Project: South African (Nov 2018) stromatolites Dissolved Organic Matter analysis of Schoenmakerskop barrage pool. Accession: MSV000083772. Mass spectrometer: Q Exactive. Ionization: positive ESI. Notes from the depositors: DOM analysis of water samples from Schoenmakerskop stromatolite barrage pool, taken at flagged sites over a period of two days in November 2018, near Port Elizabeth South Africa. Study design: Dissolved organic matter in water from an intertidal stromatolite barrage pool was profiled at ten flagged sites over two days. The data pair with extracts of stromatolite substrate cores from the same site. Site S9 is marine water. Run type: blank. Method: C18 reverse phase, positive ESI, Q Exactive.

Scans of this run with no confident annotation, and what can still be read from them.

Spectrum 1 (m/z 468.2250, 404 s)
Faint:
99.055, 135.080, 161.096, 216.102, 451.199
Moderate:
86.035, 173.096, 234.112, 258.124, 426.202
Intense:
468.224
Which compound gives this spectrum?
Fragments with one fitting formula: 135.080 C9H11O+, 99.055 C4H7N2O+. Formula candidates: C24H30N5O5+ 0.46. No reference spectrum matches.

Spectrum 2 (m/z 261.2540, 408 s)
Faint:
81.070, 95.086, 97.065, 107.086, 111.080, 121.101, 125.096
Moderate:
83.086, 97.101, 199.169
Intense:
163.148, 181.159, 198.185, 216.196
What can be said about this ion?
Best ion formula, uncertain: C14H33N2O2+.
Peaks: 81.070: C6H9+; 83.086: C6H11+; 95.086: C7H11+; 97.065: C6H9O+; 97.101: C7H13+; 107.086: C8H11+; 111.080: C7H11O+; 121.101: C9H13+; 125.096: C8H13O+; 198.185: C12H24NO+ loss of C2H9NO; 216.196: C12H26NO2+ loss of C2H7N

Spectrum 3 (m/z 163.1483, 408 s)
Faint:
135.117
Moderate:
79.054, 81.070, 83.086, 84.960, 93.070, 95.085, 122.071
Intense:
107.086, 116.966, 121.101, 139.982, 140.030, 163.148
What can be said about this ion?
The ion is C12H19+. This ion alone may not settle the call.

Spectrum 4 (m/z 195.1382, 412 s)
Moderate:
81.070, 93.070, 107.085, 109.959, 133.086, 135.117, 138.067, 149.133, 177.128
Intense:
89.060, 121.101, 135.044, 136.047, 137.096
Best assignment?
The ion is C12H19O2+.
Peaks: 81.070: C6H9+; 93.070: C7H9+; 107.085: C8H11+ loss of C4H8O2; 121.101: C9H13+ loss of C3H6O2; 135.117: C10H15+ loss of C2H4O2; 137.096: C9H13O+ loss of C3H6O; 138.067: C8H10O2+•; 149.133: C11H17+ loss of CH2O2; 177.128: C12H17O+ loss of H2O

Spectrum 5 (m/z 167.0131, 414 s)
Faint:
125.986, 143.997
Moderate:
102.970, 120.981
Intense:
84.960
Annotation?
Reads as inorganic or metal-containing ion.

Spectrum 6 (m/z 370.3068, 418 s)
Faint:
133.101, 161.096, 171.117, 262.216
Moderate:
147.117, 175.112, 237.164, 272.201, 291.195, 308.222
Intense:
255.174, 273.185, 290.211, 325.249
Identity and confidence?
Neutral losses: C2H7N to 325.249. Fragments with one fitting formula: 147.117 C11H15+, 133.101 C10H13+. No confident formula. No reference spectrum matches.

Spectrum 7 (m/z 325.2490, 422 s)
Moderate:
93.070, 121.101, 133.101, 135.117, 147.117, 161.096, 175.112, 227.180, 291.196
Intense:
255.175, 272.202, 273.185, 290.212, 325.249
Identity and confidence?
Neutral losses: H2O + NH3 to 290.212. Formula candidates: C18H33N2O3+ 0.74. The first would be C18H32N2O3 as [M+H]+. Assuming C18H33N2O3+: main product ions: 290.212 C18H28NO2+, 272.202 C18H26NO+, 227.180 C17H23+, 175.112 C12H15O+, 161.096 C11H13O+, 147.117 C11H15+, 135.117 C10H15+, 133.101 C10H13+, 121.101 C9H13+, 93.070 C7H9+. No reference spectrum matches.

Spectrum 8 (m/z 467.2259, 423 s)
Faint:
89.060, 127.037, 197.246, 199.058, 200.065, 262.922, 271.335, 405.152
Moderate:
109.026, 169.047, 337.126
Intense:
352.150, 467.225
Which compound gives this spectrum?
Best ion formula, uncertain: C22H36NaO9+. This ion alone may not settle the call.
Peaks: 89.060: C4H9O2+; 109.026: C4H6NaO2+; 127.037: C4H8NaO3+; 169.047: C6H10NaO4+; 199.058: C7H12NaO5+; 337.126: C15H22NaO7+; 352.150: C16H25NaO7+•; 467.225: C22H36NaO9+ (precursor)

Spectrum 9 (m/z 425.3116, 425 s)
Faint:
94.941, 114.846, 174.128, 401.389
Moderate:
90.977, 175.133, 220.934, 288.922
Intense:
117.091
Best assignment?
Likely PPG (7), CC(O)COC(C)COC(C)COC(C)COC(C)COC(C)COC(C)CO (C21H44O8, [M+H]+). Class: Organooxygen compounds.
Peaks: 117.091: C6H13O2+; 175.133: C9H19O3+
Possible structures for C21H44O8 [M+H]+ (probability): PPG (7), CC(O)COC(C)COC(C)COC(C)COC(C)COC(C)COC(C)CO, p=0.76; CC(O)COCC(C)OCC(C)OCC(C)OCC(C)OCC(C)OCC(C)O, p=0.04; something else, p=0.20

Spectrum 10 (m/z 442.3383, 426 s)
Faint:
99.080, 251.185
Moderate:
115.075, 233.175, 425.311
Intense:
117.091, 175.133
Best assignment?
Likely PPG (7), CC(O)COC(C)COC(C)COC(C)COC(C)COC(C)COC(C)CO (C21H44O8, [M+NH4]+).
Peaks: 99.080: C6H11O+; 115.075: C6H11O2+; 117.091: C6H13O2+; 175.133: C9H19O3+; 233.175: C12H25O4+; 251.185: C12H27O5+; 425.311: C21H45O8+ loss of NH3
Possible structures for C21H44O8 [M+NH4]+ (probability): PPG (7), CC(O)COC(C)COC(C)COC(C)COC(C)COC(C)COC(C)CO, p=0.76; CC(O)COCC(C)OCC(C)OCC(C)OCC(C)OCC(C)OCC(C)O, p=0.04; something else, p=0.20

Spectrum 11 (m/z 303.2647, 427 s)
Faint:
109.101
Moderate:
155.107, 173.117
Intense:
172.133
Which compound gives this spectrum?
Formula candidates: C16H35N2O3+ 0.80. The first would be C16H34N2O3 as [M+H]+. Assuming C16H35N2O3+: peaks explained: 173.117 C9H17O3+, 172.133 C9H18NO2+, 155.107 C9H15O2+, 109.101 C8H13+. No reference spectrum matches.

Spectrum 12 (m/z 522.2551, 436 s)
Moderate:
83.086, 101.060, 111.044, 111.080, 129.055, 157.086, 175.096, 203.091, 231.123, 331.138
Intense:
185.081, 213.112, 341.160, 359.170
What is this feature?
Best ion formula, uncertain: C23H40NO12+.
Peaks: 83.086: C6H11+; 101.060: C5H9O2+; 111.044: C6H7O2+; 111.080: C7H11O+; 129.055: C6H9O3+; 157.086: C8H13O3+; 175.096: C8H15O4+; 185.081: C9H13O4+; 203.091: C9H15O5+; 213.112: C11H17O4+; 231.123: C11H19O5+; 331.138: C15H23O8+; 341.160: C17H25O7+; 359.170: C17H27O8+

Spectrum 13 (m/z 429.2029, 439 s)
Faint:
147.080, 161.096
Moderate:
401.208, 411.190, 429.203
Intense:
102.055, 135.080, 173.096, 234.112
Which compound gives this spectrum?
C23H29N2O6+; most likely C23H28N2O6 as [M+H]+. No structure assigned.
Peaks: 102.055: C4H8NO2+; 135.080: C9H11O+; 147.080: C10H11O+; 161.096: C11H13O+; 173.096: C12H13O+; 234.112: C13H16NO3+; 401.208: C22H29N2O5+ loss of CO; 429.203: C23H29N2O6+ (precursor)
Possible structures for C23H28N2O6 [M+H]+ (probability): CC(C)(c1ccc(OCC(O)CNC=O)cc1)c1ccc(OCC2CNC(=O)O2)cc1 (in silico), p=0.15; something else, p=0.85

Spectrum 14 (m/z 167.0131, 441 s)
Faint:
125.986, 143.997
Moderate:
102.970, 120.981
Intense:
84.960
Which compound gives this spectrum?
Reads as inorganic or metal-containing ion.

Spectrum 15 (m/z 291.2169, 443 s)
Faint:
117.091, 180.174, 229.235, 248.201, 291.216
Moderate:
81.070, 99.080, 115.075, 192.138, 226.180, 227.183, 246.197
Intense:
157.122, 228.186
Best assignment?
The ion is C15H31O5+. This ion alone may not settle the call.
